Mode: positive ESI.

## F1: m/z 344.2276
x=89.060 y=100 C4H9O2+ (piece *CCOCCO)
x=133.086 y=59 C6H13O3+ (piece *CCOCCOCCO)
x=327.200 y=58
x=177.112 y=16 C8H17O4+ (piece *CCOCCOCCOCCO)
x=328.204 y=9
x=87.045 y=6 C4H7O2+
x=136.062 y=3
x=283.173 y=3
x=90.063 y=3
x=221.138 y=3
x=84.960 y=3
x=239.147 y=2
x=86.097 y=2
x=70.066 y=2
x=84.081 y=2
[M+NH4]+ of C14H30O8, probably heptaethylene glycol, OCCOCCOCCOCCOCCOCCOCCO. Likely class: Organooxygen compounds. (p = 0.73). tR 128 s.
Candidates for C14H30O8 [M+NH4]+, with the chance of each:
  heptaethylene glycol, OCCOCCOCCOCCOCCOCCOCCO, p=73%
  something else, p=27%

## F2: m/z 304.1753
x=113.060 y=100 C6H9O2+ (piece *CCOC(=O)C(=C)C)
x=69.034 y=12 C4H5O+ (piece *C(=O)C(=C)C)
x=114.063 y=6
x=84.960 y=3
[M+NH4]+ of C14H22O6, probably C=C(C)C(=O)OCCOCCOCCOC(=O)C(=C)C. (p = 0.70). tR 128 s.
Candidates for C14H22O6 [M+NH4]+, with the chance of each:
  C=C(C)C(=O)OCCOCCOCCOC(=O)C(=C)C, p=70%
  something else, p=30%

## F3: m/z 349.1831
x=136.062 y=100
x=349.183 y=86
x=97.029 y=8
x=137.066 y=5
The ion is C14H30NaO8+. Another ion of the same compound would help confirm this. Much of the strong signal is not assigned to this ion. tR 129 s.

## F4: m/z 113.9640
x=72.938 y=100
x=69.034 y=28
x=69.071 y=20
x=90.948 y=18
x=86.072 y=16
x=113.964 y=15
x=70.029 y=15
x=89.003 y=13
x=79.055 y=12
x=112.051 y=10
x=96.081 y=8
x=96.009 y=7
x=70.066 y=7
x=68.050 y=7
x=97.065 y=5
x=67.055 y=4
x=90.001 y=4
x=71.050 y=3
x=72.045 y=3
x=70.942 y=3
Likely iron adduct ion: FeC2H4NO+. This scan alone may not settle the call. (p = 0.91). tR 129 s.

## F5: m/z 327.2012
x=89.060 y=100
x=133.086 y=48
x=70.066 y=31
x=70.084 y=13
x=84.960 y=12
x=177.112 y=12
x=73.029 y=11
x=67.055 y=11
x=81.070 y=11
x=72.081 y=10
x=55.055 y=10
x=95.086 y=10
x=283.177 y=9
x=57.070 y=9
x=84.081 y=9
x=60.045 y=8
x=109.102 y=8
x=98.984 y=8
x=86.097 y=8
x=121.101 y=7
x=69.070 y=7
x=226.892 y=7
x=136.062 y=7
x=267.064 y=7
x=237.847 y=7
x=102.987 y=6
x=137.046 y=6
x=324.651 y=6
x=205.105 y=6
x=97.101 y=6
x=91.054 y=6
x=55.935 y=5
Fragments with one fitting formula: 121.101 C9H13+, 109.102 C8H13+, 97.101 C7H13+, 95.086 C7H11+, 91.054 C7H7+, 89.060 C4H9O2+, 86.097 C5H12N+, 84.081 C5H10N+, 81.070 C6H9+, 73.029 C3H5O2+, 72.081 C4H10N+, 70.066 C4H8N+, 69.070 C5H9+, 67.055 C5H7+, 60.045 C2H6NO+, 57.070 C4H9+, 55.055 C4H7+. tR 130 s.

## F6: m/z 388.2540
x=89.060 y=100 C4H9O2+ (piece *CCOCCO)
x=133.086 y=51 C6H13O3+ (piece *CCOCCOCCO)
x=371.227 y=42 C16H35O9+ (loss of NH3)
x=177.112 y=20 C8H17O4+ (piece *CCOCCOCCOCCO)
x=70.066 y=10
x=372.230 y=9
x=84.081 y=8
x=87.045 y=5 C4H7O2+
x=134.089 y=5
x=221.138 y=4
x=90.064 y=4
x=140.002 y=2
x=228.018 y=2
x=129.102 y=2
x=86.097 y=2
[M+NH4]+ of C16H34O9, probably Octaethylene glycol, OCCOCCOCCOCCOCCOCCOCCOCCO. Likely class: Organooxygen compounds. (p = 0.89). tR 130 s.
Candidates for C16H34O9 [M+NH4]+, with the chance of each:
  Octaethylene glycol, OCCOCCOCCOCCOCCOCCOCCOCCO, p=89%
  something else, p=11%

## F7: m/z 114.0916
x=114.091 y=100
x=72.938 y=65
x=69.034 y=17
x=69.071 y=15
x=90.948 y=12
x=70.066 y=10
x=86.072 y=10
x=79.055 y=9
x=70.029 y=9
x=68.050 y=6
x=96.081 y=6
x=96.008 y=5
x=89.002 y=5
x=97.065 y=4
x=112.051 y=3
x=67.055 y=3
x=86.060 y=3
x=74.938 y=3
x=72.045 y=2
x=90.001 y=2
Likely formula C6H11NO ([M+H]+, ion C6H12NO+). tR 130 s.

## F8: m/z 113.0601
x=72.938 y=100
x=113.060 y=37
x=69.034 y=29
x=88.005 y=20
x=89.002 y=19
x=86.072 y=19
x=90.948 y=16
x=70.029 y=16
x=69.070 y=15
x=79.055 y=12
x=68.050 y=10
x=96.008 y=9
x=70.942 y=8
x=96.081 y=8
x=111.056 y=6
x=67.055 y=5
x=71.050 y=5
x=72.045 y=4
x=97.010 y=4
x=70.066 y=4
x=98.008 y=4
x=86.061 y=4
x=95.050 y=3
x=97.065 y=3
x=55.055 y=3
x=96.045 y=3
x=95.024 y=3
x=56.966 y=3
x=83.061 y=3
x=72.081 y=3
The ion is C6H9O2+. May be an in-source fragment. Much of the strong signal is not assigned to this ion. tR 131 s.

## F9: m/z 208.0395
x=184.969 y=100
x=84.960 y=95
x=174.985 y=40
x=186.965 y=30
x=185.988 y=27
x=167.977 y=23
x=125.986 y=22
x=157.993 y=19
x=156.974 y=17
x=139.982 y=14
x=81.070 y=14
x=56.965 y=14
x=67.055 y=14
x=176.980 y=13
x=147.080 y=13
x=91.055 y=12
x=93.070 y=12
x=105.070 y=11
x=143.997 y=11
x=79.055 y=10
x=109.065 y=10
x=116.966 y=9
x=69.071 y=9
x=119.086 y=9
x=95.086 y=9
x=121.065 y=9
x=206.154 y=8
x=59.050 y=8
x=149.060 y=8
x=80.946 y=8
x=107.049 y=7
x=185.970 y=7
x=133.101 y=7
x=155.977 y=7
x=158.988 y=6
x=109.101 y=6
Fragments with one fitting formula: 69.071 C5H9+, 67.055 C5H7+, 59.050 C3H7O+. tR 131 s.

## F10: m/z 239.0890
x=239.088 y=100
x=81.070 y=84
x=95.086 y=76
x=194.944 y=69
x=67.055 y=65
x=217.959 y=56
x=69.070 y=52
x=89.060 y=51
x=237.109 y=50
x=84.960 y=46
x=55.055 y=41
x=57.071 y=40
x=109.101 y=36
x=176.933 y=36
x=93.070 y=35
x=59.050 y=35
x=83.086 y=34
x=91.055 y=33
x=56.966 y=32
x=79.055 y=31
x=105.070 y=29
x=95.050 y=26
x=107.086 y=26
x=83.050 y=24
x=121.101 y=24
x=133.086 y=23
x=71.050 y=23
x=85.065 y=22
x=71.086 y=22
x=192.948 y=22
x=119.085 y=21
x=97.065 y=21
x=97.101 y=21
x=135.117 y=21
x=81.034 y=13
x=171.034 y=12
Fragments with one fitting formula: 109.101 C8H13+, 107.086 C8H11+, 97.101 C7H13+, 97.065 C6H9O+, 95.086 C7H11+, 95.050 C6H7O+, 93.070 C7H9+, 89.060 C4H9O2+, 85.065 C5H9O+, 83.086 C6H11+, 83.050 C5H7O+, 81.070 C6H9+, 81.034 C5H5O+, 79.055 C6H7+, 71.086 C5H11+, 71.050 C4H7O+, 69.070 C5H9+, 67.055 C5H7+, 59.050 C3H7O+, 57.071 C4H9+, 55.055 C4H7+. tR 131 s.

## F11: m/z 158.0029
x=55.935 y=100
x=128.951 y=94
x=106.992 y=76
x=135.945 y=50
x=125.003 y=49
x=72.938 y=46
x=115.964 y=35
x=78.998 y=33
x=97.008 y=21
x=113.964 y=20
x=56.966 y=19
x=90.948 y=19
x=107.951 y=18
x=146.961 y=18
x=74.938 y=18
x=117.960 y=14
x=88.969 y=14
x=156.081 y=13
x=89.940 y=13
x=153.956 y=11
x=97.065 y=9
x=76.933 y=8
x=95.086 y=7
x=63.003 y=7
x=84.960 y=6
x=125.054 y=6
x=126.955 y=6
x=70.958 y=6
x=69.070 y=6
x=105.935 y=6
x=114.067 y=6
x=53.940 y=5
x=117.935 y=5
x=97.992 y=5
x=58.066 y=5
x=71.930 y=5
Reads as inorganic or metal-containing ion. (p = 0.80). tR 131 s.

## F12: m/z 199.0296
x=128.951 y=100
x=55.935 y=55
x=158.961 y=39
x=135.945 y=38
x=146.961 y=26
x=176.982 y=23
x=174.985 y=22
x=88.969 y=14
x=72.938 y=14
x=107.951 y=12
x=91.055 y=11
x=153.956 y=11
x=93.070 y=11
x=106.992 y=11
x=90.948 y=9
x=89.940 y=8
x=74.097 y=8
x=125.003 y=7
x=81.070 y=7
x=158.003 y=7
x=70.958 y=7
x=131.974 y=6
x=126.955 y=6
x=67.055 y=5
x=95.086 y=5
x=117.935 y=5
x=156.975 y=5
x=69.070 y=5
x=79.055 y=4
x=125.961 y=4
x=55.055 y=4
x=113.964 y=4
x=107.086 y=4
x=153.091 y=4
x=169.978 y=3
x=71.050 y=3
Reads as inorganic or metal-containing ion. (p = 0.80). tR 132 s.

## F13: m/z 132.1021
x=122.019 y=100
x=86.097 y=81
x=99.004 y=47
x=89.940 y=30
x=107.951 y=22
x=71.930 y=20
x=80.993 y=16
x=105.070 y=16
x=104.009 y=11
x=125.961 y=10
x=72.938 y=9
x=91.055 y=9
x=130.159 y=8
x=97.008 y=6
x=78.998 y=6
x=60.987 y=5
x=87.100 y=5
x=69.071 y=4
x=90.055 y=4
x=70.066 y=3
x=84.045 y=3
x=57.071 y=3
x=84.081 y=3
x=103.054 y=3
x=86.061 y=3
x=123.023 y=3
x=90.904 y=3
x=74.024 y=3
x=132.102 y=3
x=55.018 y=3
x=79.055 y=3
Likely formula C6H13NO2 ([M+H]+, ion C6H14NO2+). Much of the strong signal is not assigned to this ion. tR 132 s.

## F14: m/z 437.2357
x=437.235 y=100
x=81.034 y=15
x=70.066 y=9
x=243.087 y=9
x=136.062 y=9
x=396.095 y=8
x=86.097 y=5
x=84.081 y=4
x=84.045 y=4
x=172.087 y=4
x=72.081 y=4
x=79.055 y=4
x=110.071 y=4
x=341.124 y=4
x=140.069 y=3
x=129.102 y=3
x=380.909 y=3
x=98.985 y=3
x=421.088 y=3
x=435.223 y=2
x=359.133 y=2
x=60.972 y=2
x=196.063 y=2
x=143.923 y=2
Fragments with one fitting formula: 172.087 C10H10N3+, 110.071 C5H8N3+, 86.097 C5H12N+, 84.081 C5H10N+, 84.045 C4H6NO+, 81.034 C5H5O+, 79.055 C6H7+, 72.081 C4H10N+, 70.066 C4H8N+. tR 133 s.

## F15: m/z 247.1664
x=124.087 y=100 C6H10N3+ (loss of C6H9N3)
x=224.927 y=10
x=69.071 y=9 C5H9+ (loss of C7H10N6)
x=81.071 y=9 C6H9+ (loss of C6H10N6)
x=95.086 y=8 C7H11+ (loss of C5H8N6)
x=56.966 y=8
x=67.055 y=8 C5H7+ (loss of C7H12N6)
x=79.055 y=7 C6H7+ (loss of C6H12N6)
x=204.928 y=7
x=107.086 y=7 C8H11+ (loss of C4H8N6)
x=91.055 y=7 C7H7+ (loss of C5H12N6)
x=93.070 y=7 C7H9+ (loss of C5H10N6)
x=125.090 y=6
x=84.960 y=6
x=247.167 y=6 precursor
x=86.097 y=6 C5H12N+ (loss of C7H7N5)
x=55.935 y=4
x=245.135 y=3
x=148.086 y=3
x=145.102 y=3
x=224.900 y=3
x=105.070 y=3
x=119.086 y=3
x=55.055 y=3
x=194.943 y=3
x=131.086 y=3
x=129.070 y=3
x=196.934 y=2
x=121.101 y=2
x=133.102 y=2
x=85.029 y=2
Tentative composition C12H19N6+. This scan alone may not settle the call. (p = 0.87). tR 133 s.

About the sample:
Sample origin: Mus musculus
Instrument: Q Exactive
Sample: method: C8 column, positive mode, Q Exactive; material: heart slices
Title: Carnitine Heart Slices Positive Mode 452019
